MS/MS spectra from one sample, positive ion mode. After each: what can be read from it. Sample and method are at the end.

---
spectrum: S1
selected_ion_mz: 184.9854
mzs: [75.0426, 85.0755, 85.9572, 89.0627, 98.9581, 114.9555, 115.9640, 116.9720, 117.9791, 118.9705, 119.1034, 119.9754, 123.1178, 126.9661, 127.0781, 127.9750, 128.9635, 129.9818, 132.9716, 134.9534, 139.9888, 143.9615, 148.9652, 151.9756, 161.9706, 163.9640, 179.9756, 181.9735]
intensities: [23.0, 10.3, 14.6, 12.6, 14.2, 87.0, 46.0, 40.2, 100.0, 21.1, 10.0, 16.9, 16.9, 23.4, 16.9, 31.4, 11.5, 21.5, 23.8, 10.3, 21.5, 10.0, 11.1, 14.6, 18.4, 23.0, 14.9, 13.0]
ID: Likely inorganic or metal-containing ion. Confidence 0.65. Retention time: 9.7 min.

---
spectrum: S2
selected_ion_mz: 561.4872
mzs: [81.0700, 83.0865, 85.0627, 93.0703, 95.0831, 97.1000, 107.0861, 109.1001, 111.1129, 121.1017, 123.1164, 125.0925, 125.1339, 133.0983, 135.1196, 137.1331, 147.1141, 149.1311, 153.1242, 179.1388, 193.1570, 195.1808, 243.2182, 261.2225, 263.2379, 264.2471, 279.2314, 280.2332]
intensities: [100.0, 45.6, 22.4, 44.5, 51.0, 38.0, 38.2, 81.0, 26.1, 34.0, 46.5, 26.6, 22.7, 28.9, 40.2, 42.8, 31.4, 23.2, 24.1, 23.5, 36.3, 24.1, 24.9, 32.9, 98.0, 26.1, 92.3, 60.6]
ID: The ion is C36H65O4+. Retention time: 9.8 min.

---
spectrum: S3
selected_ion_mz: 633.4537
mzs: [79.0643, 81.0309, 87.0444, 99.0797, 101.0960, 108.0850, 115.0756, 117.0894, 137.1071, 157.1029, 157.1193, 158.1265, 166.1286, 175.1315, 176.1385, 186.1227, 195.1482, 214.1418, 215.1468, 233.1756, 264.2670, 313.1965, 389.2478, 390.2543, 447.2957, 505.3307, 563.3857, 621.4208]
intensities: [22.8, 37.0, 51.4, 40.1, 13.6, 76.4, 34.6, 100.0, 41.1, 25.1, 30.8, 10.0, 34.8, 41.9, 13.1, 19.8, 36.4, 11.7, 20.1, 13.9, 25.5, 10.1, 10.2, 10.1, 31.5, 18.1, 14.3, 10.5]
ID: Small ions: 137.1071 C8H13N2+, 115.0756 C6H11O2+, 101.0960 C6H13O+, 87.0444 C4H7O2+. Retention time: 9.9 min.

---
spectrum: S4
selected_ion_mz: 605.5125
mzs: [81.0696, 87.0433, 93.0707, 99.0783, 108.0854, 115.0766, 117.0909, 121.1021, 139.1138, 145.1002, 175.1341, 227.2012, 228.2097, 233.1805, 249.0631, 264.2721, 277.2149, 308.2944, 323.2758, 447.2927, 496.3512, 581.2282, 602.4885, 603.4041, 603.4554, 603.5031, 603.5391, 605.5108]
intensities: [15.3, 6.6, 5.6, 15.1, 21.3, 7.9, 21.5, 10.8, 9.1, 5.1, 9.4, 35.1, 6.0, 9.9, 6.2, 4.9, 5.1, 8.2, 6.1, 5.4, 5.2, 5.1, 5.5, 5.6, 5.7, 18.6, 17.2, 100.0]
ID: Tentative composition C36H70NaO5+. This ion alone may not settle the call. Retention time: 9.5 min.

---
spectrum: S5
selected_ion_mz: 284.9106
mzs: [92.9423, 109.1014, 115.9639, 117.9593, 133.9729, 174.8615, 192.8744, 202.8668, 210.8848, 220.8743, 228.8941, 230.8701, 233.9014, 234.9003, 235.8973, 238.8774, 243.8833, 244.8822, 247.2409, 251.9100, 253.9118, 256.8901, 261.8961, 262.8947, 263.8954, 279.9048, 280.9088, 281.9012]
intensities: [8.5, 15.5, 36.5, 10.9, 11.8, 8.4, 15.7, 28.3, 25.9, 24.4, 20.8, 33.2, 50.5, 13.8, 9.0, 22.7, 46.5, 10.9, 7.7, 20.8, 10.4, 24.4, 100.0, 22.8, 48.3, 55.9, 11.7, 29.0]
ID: Likely inorganic or metal-containing ion. Confidence 0.80. Retention time: 9.8 min.

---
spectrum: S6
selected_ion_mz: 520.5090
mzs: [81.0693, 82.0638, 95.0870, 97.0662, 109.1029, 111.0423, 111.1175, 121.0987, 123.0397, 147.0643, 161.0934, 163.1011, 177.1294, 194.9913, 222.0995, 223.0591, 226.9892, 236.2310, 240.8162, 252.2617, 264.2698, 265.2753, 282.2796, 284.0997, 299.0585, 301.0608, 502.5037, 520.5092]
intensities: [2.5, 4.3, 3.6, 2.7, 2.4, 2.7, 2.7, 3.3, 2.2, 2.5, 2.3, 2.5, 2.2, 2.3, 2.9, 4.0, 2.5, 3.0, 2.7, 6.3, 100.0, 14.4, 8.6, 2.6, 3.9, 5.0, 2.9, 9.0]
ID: The ion is C34H66NO2+. This scan alone may not settle the call. Retention time: 9.9 min.

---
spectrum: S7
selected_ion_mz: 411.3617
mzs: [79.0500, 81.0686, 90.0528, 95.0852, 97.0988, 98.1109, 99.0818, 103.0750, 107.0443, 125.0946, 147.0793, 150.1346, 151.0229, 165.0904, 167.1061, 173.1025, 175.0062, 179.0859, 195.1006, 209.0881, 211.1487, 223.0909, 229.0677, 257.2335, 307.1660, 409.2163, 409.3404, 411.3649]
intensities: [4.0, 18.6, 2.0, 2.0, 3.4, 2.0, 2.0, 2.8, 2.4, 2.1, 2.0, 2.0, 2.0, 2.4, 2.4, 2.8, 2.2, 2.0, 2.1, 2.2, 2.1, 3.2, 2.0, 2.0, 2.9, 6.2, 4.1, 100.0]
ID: Small ions: 173.1025 C6H13N4O2+, 103.0750 C5H11O2+, 95.0852 C7H11+. Retention time: 9.7 min.

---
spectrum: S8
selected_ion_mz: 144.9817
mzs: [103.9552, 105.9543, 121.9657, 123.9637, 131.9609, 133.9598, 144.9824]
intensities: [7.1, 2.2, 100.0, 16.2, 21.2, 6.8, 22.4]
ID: Likely inorganic or metal-containing ion. Confidence 0.80. Retention time: 10.0 min.

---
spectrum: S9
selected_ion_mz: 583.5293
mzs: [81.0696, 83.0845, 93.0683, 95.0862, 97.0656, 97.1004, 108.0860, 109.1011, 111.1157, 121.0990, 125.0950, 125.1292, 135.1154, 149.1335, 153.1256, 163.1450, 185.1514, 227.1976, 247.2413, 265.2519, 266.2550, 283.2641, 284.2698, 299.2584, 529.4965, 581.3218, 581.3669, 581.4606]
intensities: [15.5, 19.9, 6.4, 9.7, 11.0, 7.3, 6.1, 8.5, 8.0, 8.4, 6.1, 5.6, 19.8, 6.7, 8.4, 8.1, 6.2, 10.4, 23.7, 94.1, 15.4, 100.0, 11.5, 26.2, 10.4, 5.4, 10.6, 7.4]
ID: The ion is C36H71O5+. This scan alone may not settle the call. Confidence 0.96. Retention time: 9.5 min.
Peaks:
  m/z 81.0696 C6H9+
  m/z 83.0845 C6H11+
  m/z 95.0862 C7H11+
  m/z 97.1004 C7H13+
  m/z 109.1011 C8H13+
  m/z 111.1157 C8H15+
  m/z 125.0950 C8H13O+
  m/z 247.2413 C18H31+
  m/z 265.2519 C18H33O+
  m/z 299.2584 C18H35O3+
  m/z 529.4965 C36H65O2+
Possible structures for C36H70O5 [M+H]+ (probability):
  12-(12-hydroxyoctadecanoyloxy)octadecanoic acid, CCCCCCC(O)CCCCCCCCCCC(=O)OC(CCCCCC)CCCCCCCCCCC(=O)O, p=13%
  2-(2-hexadecanoyloxyethoxy)ethyl hexadecanoate, CCCCCCCCCCCCCCCC(=O)OCCOCCOC(=O)CCCCCCCCCCCCCCC, p=7%
  12-(7-hydroxyoctadecanoyloxy)octadecanoic acid, CCCCCCCCCCCC(O)CCCCCC(=O)OC(CCCCCC)CCCCCCCCCCC(=O)O, p=5%
  4-(12-hydroxyoctadecanoyloxy)octadecanoic acid, CCCCCCCCCCCCCCC(CCC(=O)O)OC(=O)CCCCCCCCCCC(O)CCCCCC, p=4%
  none of these, p=71%

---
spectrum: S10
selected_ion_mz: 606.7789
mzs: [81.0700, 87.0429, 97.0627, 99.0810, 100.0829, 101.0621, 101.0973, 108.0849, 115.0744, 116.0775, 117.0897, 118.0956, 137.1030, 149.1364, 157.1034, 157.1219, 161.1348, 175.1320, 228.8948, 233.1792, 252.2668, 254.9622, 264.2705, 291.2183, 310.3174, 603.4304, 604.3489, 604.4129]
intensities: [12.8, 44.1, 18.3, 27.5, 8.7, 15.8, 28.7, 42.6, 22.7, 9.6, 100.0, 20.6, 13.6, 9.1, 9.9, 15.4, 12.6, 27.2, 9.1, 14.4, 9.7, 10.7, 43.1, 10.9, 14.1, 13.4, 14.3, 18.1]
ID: Small ions: 157.1219 C9H17O2+, 81.0700 C6H9+. Retention time: 9.7 min.

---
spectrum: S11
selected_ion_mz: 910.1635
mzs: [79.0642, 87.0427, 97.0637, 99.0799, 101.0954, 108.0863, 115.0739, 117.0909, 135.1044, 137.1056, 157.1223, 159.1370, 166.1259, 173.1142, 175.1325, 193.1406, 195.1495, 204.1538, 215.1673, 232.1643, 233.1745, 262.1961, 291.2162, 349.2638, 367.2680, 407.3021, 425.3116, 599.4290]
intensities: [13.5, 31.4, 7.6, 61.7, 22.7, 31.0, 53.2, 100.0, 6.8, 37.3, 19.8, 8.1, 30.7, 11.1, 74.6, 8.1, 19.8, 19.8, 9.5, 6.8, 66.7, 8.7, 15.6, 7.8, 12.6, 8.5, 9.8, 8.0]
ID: Small ions: 157.1223 C9H17O2+, 117.0909 C6H13O2+, 99.0799 C6H11O+. Retention time: 9.5 min.

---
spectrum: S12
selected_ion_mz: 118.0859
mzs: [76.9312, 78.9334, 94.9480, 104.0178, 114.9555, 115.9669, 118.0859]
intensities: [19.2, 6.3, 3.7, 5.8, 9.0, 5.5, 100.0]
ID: The ion is C5H12NO2+. This scan alone may not settle the call. Retention time: 10.0 min.

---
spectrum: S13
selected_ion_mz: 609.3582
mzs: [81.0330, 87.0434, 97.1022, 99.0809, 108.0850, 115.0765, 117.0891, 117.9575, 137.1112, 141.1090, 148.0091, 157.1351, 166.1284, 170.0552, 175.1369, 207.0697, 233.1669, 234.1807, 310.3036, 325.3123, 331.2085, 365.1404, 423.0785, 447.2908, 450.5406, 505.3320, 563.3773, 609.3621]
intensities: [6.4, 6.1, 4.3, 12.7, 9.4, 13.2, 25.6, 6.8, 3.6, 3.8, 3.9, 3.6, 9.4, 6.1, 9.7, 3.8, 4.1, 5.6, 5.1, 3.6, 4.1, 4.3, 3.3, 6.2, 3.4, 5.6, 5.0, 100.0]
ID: Small ions: 170.0552 C6H8N3O3+, 87.0434 C4H7O2+, 81.0330 C5H5O+. Retention time: 9.7 min.

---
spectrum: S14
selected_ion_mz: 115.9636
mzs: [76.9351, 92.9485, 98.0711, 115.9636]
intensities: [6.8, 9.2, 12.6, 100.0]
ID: Likely inorganic or metal-containing ion. This scan alone may not settle the call. Confidence 0.78. Retention time: 9.7 min.

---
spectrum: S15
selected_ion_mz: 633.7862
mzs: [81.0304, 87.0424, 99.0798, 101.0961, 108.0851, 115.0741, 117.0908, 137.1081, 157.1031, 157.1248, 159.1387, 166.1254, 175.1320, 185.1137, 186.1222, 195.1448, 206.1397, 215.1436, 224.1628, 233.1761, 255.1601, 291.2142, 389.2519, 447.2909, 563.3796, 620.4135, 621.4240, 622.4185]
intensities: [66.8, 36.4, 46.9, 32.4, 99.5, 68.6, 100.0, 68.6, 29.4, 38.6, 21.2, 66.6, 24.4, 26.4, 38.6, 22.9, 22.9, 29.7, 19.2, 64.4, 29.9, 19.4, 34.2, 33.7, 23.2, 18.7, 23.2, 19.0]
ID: Small ions: 117.0908 C6H13O2+, 101.0961 C6H13O+, 99.0798 C6H11O+. Retention time: 9.9 min.

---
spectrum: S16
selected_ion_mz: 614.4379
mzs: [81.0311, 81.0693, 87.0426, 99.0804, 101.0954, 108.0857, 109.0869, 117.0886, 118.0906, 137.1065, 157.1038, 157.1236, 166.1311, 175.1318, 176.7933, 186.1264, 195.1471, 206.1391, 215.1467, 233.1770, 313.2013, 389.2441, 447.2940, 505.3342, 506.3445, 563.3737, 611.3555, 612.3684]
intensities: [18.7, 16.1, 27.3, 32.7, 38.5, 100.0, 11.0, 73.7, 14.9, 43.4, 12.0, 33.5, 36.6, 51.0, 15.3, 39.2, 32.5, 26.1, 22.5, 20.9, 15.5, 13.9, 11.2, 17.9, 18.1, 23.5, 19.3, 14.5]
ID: Small ions: 137.1065 C8H13N2+, 101.0954 C6H13O+, 99.0804 C6H11O+, 81.0693 C6H9+. Retention time: 9.7 min.

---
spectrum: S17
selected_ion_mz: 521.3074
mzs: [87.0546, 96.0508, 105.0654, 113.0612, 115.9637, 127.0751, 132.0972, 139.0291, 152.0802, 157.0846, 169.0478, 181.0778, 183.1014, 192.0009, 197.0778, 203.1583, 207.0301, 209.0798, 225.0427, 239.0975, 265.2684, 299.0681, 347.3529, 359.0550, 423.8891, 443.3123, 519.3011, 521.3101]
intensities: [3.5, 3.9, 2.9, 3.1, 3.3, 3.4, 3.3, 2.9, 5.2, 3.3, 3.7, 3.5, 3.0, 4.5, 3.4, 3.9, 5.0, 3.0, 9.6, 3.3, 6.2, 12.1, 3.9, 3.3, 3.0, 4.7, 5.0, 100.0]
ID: Likely siloxane background ion. This scan alone may not settle the call. Confidence 0.92. Retention time: 9.7 min.

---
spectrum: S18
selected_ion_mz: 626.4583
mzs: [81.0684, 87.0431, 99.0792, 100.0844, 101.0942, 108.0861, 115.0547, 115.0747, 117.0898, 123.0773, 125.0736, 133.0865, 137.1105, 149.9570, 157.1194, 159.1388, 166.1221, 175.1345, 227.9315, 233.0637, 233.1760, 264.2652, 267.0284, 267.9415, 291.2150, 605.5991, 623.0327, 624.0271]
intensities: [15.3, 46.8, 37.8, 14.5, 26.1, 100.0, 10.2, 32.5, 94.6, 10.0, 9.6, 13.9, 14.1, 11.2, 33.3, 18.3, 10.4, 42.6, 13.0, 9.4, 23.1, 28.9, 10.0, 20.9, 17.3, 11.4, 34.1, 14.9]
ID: Small ions: 166.1221 C10H16NO+, 115.0747 C6H11O2+. Retention time: 9.9 min.

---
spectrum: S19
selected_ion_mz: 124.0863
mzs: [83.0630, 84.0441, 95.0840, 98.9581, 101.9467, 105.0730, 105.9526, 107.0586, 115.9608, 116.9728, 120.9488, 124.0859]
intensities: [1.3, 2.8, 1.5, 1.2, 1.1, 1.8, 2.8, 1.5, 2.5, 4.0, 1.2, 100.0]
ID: The ion is C6H10N3+. This scan alone may not settle the call. Retention time: 9.9 min.

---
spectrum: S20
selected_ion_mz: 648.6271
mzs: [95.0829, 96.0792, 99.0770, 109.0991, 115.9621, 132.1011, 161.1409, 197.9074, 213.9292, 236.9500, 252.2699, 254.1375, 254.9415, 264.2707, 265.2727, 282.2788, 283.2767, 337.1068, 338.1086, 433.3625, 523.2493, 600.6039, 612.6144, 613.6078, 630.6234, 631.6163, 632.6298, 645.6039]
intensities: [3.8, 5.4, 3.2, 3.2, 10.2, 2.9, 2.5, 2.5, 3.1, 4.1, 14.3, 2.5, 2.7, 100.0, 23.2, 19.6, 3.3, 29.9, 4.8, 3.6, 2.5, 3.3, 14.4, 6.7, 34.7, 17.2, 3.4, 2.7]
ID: The ion is C42H82NO3+. This scan alone may not settle the call. Retention time: 9.6 min.

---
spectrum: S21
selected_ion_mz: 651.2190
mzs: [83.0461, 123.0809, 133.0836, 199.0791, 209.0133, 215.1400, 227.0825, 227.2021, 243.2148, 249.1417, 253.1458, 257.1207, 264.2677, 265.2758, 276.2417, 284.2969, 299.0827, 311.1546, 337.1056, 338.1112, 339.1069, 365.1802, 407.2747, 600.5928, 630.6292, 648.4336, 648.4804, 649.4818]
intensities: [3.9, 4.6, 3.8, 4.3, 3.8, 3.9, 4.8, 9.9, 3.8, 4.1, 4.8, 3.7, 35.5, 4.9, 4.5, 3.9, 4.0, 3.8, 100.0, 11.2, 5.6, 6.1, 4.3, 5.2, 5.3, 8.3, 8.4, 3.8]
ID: Tentative composition C36H36NaO10+. This scan alone may not settle the call. Confidence 0.80. Retention time: 9.5 min.
Peaks:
  m/z 123.0809 C8H11O+
  m/z 337.1056 C20H17O5+
  m/z 339.1069 C16H19O8+

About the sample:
Organism: Homo sapiens
Acquired on: maXis
Extract: ethanol extraction
Recent antibiotic use: <6 months
Material: stool
Data set: CMI - UVA Fecal Metabolomics 10.11.2018
Keywords: CMI, GNPS, Fecal, Metabolomics
Accession: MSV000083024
